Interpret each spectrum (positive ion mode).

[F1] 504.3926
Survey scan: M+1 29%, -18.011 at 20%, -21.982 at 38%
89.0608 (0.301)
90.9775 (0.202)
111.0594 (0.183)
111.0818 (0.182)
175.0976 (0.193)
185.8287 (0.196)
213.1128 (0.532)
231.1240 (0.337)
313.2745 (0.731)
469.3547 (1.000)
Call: Likely formula C27H50O7 ([M+NH4]+, ion C27H54NO7+). RT 1353 s. CE 25.

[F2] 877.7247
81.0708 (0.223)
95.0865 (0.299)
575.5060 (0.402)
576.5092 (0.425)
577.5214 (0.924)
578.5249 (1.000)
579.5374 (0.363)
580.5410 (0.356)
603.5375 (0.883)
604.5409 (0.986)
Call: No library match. Formula: undetermined. Fragments with one fitting formula: 95.0865 C7H11+, 81.0708 C6H9+. The spectrum may be mixed. RT 1058 s. CE 25.

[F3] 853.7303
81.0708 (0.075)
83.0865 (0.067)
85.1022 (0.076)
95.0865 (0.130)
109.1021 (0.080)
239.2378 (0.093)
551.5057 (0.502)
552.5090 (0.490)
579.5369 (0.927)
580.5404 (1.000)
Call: Ion formula probably C53H98NaO6+. The call may need more than this one scan. The spectrum may be mixed. RT 1107 s. CE 25.
Assigned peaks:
  81.0708 = C6H9+
  83.0865 = C6H11+
  85.1022 = C6H13+
  95.0865 = C7H11+
  109.1021 = C8H13+
  579.5369 = C35H72NaO4+

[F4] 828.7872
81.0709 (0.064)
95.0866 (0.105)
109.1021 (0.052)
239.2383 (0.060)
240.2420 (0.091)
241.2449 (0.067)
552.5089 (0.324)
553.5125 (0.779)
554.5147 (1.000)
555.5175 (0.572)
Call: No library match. Formula: undetermined. Fragments with one fitting formula: 109.1021 C8H13+, 95.0866 C7H11+, 81.0709 C6H9+. RT 1111 s. CE 25.

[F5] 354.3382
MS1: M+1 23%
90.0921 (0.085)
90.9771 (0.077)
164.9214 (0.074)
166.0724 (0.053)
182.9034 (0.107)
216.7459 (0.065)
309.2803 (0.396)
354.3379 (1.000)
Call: Likely formula C22H43NO2 ([M+H]+, ion C22H44NO2+). This scan alone may not settle the call. RT 1440 s. CE 25.
Assigned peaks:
  90.0921 = C4H12NO+
  309.2803 = C20H37O2+ loss of C2H7N
  354.3379 = C22H44NO2+ (precursor)
Chance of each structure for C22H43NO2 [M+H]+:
  2-(dimethylamino)ethyl (Z)-octadec-9-enoate, CCCCCCCCC=CCCCCCCCC(=O)OCCN(C)C, p=0.32
  1-(dimethylamino)ethyl (Z)-octadec-9-enoate, CCCCCCCCC=CCCCCCCCC(=O)OC(C)N(C)C, p=0.24
  none of these, p=0.44

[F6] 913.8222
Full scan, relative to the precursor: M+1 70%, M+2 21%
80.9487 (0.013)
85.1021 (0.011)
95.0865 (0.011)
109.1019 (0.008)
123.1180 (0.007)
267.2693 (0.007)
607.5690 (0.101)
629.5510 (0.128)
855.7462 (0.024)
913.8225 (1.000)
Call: Ion formula probably C57H110NaO6+. RT 1124 s. CE 25.
Assigned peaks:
  85.1021 = C6H13+
  95.0865 = C7H11+
  109.1019 = C8H13+
  123.1180 = C9H15+
  629.5510 = C39H74NaO4+
  855.7462 = C53H100NaO6+ loss of C4H10
  913.8225 = C57H110NaO6+ (precursor)

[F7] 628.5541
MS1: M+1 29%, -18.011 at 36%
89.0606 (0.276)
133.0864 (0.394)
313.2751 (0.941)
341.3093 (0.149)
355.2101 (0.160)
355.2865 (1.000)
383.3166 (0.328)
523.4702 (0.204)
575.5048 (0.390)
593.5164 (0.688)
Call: Likely formula C37H70O6 ([M+NH4]+, ion C37H74NO6+). RT 1157 s. CE 25.
Assigned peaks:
  313.2751 = C19H37O3+
  341.3093 = C24H39N+•
  355.2865 = C21H39O4+
  593.5164 = C37H69O5+ loss of H2O + NH3

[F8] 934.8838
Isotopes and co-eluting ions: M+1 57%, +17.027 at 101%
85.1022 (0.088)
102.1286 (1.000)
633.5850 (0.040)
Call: Ion formula probably C59H116NO6+. RT 1109 s. CE 25.
Assigned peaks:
  85.1022 = C6H13+
  633.5850 = C41H77O4+

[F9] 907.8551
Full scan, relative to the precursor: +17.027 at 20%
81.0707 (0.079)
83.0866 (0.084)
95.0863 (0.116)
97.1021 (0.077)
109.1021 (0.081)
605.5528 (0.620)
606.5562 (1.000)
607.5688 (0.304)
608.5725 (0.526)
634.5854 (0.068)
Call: Ion formula C57H112NO6+; adduct and structure open. What was isolated is the M+1 isotope of that ion. RT 1122 s. CE 25.

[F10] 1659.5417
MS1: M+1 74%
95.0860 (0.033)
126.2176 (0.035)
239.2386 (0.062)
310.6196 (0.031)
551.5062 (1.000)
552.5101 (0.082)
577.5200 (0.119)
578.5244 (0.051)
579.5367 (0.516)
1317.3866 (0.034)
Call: Ion formula probably C104H204NO12+. This ion alone may not settle the call. Much of the strong signal is not assigned to this ion. RT 1112 s. CE 25.

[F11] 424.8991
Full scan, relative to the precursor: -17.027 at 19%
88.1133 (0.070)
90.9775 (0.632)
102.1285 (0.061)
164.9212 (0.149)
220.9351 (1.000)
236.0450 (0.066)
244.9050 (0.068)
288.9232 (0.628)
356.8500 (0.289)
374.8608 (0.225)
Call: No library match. Formula: undetermined. Fragments with one fitting formula: 102.1285 C6H16N+, 88.1133 C5H14N+. RT 1295 s. CE 25.

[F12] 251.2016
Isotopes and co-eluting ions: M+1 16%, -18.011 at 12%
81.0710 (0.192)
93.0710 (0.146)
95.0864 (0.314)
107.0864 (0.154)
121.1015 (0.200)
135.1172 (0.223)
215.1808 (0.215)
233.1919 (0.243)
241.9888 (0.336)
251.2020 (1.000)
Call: Ion formula C16H27O2+; adduct and structure open. RT 1080 s. CE 25.
Assigned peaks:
  81.0710 = C6H9+
  93.0710 = C7H9+
  95.0864 = C7H11+
  107.0864 = C8H11+
  121.1015 = C9H13+
  135.1172 = C10H15+
  215.1808 = C16H23+ loss of 2 H2O
  233.1919 = C16H25O+ loss of H2O
  251.2020 = C16H27O2+ (precursor)

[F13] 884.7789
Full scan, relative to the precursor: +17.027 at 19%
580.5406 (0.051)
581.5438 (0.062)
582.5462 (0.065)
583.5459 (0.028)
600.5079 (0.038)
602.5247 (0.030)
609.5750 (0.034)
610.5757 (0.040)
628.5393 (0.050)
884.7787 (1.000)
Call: Ion formula C55H104NaO6+; adduct and structure open. What was isolated is the M+1 isotope of that ion. RT 1121 s. CE 25.

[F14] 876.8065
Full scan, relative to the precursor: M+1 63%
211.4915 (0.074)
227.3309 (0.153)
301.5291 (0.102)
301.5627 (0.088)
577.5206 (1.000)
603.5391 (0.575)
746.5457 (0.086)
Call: Ion formula C55H106NO6+; adduct and structure open. This scan alone may not settle the call. RT 1398 s. CE 25.

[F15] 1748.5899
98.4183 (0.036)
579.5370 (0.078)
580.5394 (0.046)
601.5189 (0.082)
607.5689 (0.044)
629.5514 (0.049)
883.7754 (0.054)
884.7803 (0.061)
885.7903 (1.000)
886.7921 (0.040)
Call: Ion formula C110H212NaO12+; adduct and structure open. This ion alone may not settle the call. Much of the strong signal is not assigned to this ion. RT 1117 s. CE 25.

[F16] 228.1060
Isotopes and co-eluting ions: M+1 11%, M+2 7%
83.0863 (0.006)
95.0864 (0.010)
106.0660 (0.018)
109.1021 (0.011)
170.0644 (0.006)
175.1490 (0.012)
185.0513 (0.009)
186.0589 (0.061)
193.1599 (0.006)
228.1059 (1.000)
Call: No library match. Formula: undetermined. Mass differences fit C3H6 to 186.0589. Fragments with one fitting formula: 109.1021 C8H13+, 106.0660 C7H8N+, 95.0864 C7H11+, 83.0863 C6H11+. RT 1103 s. CE 25.

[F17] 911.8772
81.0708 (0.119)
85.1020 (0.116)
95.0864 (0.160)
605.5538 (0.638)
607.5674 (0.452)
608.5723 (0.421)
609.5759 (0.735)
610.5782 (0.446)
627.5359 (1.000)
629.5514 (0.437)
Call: Ion formula C56H115N2O6+; adduct and structure open. This ion alone may not settle the call. The spectrum may be mixed. RT 1118 s. CE 25.

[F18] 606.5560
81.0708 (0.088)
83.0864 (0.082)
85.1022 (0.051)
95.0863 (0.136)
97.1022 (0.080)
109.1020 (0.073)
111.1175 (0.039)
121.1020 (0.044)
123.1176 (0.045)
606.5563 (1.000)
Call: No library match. Formula: undetermined. Fragments with one fitting formula: 123.1176 C9H15+, 121.1020 C9H13+, 111.1175 C8H15+, 109.1020 C8H13+, 97.1022 C7H13+, 95.0863 C7H11+, 85.1022 C6H13+, 83.0864 C6H11+, 81.0708 C6H9+. RT 1058 s. CE 25.

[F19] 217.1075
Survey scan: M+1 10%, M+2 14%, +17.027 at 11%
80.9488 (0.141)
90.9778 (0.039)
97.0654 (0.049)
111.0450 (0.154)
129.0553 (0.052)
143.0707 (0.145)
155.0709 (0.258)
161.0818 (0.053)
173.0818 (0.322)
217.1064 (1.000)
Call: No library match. Tentative formulas, best first: C10H17O5+ (score 0.89, explains 67%). Top candidate: [M+H]+ of C10H16O5. Assuming C10H17O5+: peaks explained: 173.0818 C8H13O4+, 161.0818 C7H13O4+, 155.0709 C8H11O3+, 143.0707 C7H11O3+, 129.0553 C6H9O3+, 111.0450 C6H7O2+, 97.0654 C6H9O+. RT 1430 s. CE 25.

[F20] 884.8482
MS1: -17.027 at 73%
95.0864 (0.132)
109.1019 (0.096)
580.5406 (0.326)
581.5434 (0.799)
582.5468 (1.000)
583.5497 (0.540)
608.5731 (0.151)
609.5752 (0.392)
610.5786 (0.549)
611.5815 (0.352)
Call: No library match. Formula: undetermined. Fragments with one fitting formula: 109.1019 C8H13+, 95.0864 C7H11+. RT 1117 s. CE 25.

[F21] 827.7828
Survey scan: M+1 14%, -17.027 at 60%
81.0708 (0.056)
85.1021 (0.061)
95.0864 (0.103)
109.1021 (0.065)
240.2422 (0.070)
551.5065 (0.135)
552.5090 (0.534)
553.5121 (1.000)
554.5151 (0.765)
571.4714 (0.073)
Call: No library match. Formula: undetermined. Fragments with one fitting formula: 109.1021 C8H13+, 95.0864 C7H11+, 85.1021 C6H13+, 81.0708 C6H9+. RT 1108 s. CE 25.

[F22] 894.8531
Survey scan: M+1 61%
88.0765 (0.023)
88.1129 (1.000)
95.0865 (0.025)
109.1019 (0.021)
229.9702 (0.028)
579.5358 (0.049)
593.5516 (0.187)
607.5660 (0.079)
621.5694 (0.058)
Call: Ion formula C56H112NO6+; adduct and structure open. This scan alone may not settle the call. RT 1167 s. CE 25.

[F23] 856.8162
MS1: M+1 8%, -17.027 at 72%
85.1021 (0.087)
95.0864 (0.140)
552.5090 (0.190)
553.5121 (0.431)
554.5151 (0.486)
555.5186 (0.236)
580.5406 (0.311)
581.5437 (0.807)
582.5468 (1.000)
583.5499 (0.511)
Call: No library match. Formula: undetermined. Fragments with one fitting formula: 95.0864 C7H11+, 85.1021 C6H13+. RT 1114 s. CE 25.

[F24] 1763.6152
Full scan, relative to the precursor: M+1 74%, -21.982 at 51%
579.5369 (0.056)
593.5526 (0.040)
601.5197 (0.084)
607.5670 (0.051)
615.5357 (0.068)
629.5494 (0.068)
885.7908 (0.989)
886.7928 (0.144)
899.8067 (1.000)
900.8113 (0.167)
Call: Ion formula probably C112H212NO12+. This ion alone may not settle the call. Much of the strong signal is not assigned to this ion. RT 1065 s. CE 25.

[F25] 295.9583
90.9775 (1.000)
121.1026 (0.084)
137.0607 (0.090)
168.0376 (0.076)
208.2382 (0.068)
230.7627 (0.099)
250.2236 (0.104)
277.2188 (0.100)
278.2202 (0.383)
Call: Reads as inorganic or metal-containing ion. This scan alone may not settle the call. The spectrum may be mixed. RT 1264 s. CE 25.

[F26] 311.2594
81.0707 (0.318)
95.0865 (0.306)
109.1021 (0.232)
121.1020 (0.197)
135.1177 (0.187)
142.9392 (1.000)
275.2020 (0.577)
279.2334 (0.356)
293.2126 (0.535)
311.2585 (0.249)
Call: Ion formula probably C19H35O3+. The spectrum may be mixed. RT 1182 s. CE 25.
Assigned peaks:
  81.0707 = C6H9+
  95.0865 = C7H11+
  109.1021 = C8H13+
  121.1020 = C9H13+
  135.1177 = C10H15+
  279.2334 = C18H31O2+ loss of CH4O
  311.2585 = C19H35O3+ (precursor)

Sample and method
Species: Mus musculus
Instrument: Thermo Q Exactive Plus Orbitrap
Method: positive mode, reversed phase C18
Material: liver
Treatment: high-fat diet
Genotype: wild type
Time: 16 weeks
Sample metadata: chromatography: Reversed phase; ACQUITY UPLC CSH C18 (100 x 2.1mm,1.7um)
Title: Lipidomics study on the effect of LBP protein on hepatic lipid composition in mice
